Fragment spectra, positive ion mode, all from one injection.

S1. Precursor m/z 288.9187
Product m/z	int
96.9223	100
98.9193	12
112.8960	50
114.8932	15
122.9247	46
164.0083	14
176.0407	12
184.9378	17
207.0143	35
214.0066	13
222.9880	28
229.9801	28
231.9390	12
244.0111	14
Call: Likely inorganic or metal-containing ion. (p = 0.80). It comes off at 14 s.

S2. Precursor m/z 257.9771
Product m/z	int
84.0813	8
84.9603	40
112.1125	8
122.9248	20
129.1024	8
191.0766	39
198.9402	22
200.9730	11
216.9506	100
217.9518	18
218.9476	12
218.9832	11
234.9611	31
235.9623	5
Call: Likely inorganic or metal-containing ion. (p = 0.80). It comes off at 13 s.

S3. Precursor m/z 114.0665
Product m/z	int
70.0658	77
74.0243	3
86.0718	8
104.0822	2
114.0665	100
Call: Ion formula C4H8N3O+; adduct and structure open. It comes off at 15 s.

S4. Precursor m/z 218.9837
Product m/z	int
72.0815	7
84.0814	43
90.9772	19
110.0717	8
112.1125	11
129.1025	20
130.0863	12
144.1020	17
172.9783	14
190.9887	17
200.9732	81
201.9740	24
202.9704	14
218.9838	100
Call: Ion formula probably C7H4N2NaO3S+. The call may need more than this one scan. It comes off at 12 s.

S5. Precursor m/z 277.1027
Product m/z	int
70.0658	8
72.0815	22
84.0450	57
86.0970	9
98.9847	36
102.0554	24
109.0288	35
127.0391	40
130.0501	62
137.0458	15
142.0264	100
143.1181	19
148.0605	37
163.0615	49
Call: Fragment formulas: 130.0501 C5H8NO3+, 84.0450 C4H6NO+. [M+H]+ of C10H16N2O7; best candidate, uncertain: .gamma.-Glutamyl-L-glutamic Acid, NC(CCC(=O)NC(CCC(=O)O)C(=O)O)C(=O)O. Class: Carboxylic acids and derivatives. (p = 0.57). It comes off at 19 s.
Ranked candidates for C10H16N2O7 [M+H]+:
  .gamma.-Glutamyl-L-glutamic Acid, NC(CCC(=O)NC(CCC(=O)O)C(=O)O)C(=O)O: 57%
  Glu-glu, NC(CCC(=O)O)C(=O)NC(CCC(=O)O)C(=O)O: 11%
  2-[(4-amino-1-carboxy-4-oxobutyl)amino]pentanedioic acid, NC(=O)CCC(NC(CCC(=O)O)C(=O)O)C(=O)O: 3%
  not listed: 29%

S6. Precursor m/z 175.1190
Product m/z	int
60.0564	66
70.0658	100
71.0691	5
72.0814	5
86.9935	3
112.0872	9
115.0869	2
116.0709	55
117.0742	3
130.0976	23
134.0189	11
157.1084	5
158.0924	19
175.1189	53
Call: Fragment formulas: 158.0924 C6H12N3O2+, 157.1084 C6H13N4O+, 130.0976 C5H12N3O+, 116.0709 C5H10NO2+, 112.0872 C5H10N3+, 70.0658 C4H8N+. [M+H]+ of C6H14N4O2; best candidate, uncertain: Arginine, NC(N)=NCCCC(N)C(=O)O. Class: Carboxylic acids and derivatives. (p = 0.69). It comes off at 14 s.
Ranked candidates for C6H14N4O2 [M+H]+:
  Arginine, NC(N)=NCCCC(N)C(=O)O: 69%
  not listed: 31%

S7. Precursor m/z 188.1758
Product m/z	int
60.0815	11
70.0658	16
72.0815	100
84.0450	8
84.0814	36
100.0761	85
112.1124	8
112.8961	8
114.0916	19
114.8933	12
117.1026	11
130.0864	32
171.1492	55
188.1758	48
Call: Fragments: 100.0761 C5H10NO+, 72.0815 C4H10N+. [M+H]+ of C9H21N3O, probably N1-Acetylspermidine, CC(=O)NCCCNCCCCN. Class: Carboximidic acids and derivatives. (p = 0.78). It comes off at 14 s.
Ranked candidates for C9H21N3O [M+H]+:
  N1-Acetylspermidine, CC(=O)NCCCNCCCCN: 78%
  N8-Acetylspermidine, CC(=O)NCCCCNCCCN: 3%
  not listed: 19%

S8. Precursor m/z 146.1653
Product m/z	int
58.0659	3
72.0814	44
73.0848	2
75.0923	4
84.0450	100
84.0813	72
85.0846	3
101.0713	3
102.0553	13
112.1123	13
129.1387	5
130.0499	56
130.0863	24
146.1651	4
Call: Fragment formulas: 129.1387 C7H17N2+, 72.0814 C4H10N+. Ion formula C7H20N3+; adduct and structure open. Some main peaks are unassigned, so the spectrum may be mixed. It comes off at 13 s.

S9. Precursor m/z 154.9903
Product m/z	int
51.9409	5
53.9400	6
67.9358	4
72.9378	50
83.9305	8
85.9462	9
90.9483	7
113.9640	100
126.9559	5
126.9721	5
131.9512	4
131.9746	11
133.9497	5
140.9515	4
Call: Likely inorganic or metal-containing ion. (p = 0.80). It comes off at 10 s.

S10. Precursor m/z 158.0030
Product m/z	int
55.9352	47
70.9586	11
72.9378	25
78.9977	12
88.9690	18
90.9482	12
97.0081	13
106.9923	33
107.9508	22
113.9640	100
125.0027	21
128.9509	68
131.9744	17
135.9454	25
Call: Likely inorganic or metal-containing ion. (p = 0.80). It comes off at 11 s.

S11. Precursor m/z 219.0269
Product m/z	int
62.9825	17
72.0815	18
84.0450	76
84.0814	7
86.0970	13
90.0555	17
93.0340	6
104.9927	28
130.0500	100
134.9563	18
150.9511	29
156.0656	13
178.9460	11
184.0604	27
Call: By mass alone: 130.0500 C5H8NO3+, 93.0340 C6H5O+, 90.0555 C3H8NO2+, 84.0450 C4H6NO+. It comes off at 16 s.

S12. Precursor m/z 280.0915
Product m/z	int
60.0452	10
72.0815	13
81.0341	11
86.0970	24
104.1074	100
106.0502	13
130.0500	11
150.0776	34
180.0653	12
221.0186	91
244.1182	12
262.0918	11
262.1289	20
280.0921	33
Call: Main product ions: 221.0186 C5H11NaO6P+, 104.1074 C5H14NO+, 86.0970 C5H12N+, 72.0815 C4H10N+. [M+Na]+ of C8H20NO6P, probably Glycero-3-phosphocholine, C[N+](C)(C)CCOP(=O)([O-])OCC(O)CO. Class: Glycerophospholipids. (p = 0.74). It comes off at 16 s.
Ranked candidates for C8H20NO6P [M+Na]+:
  Glycero-3-phosphocholine, C[N+](C)(C)CCOP(=O)([O-])OCC(O)CO: 74%
  beta-glycerylphosphocholine, C[N+](C)(C)CCOP(=O)([O-])OC(CO)CO: 6%
  not listed: 20%

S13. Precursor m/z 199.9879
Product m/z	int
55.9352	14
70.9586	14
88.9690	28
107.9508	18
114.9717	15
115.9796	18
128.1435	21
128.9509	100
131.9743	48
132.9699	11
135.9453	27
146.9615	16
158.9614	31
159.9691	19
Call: Likely inorganic or metal-containing ion. (p = 0.80). It comes off at 6 s.

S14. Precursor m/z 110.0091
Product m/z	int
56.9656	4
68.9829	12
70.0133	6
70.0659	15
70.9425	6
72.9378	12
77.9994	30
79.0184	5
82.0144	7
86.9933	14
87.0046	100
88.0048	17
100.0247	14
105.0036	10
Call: Probably not a sample metabolite as such: magnesium adduct ion, MgC3H4NO2+. (p = 0.94). It comes off at 7 s.

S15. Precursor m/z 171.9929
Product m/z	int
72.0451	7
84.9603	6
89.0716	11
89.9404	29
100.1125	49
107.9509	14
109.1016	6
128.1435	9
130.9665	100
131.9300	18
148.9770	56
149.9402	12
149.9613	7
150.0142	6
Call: Likely inorganic or metal-containing ion. (p = 0.80). It comes off at 7 s.

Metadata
Species: Homo sapiens
Acquired on: Q Exactive
Study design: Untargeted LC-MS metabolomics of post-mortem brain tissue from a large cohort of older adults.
Material: brain tissue
Dataset: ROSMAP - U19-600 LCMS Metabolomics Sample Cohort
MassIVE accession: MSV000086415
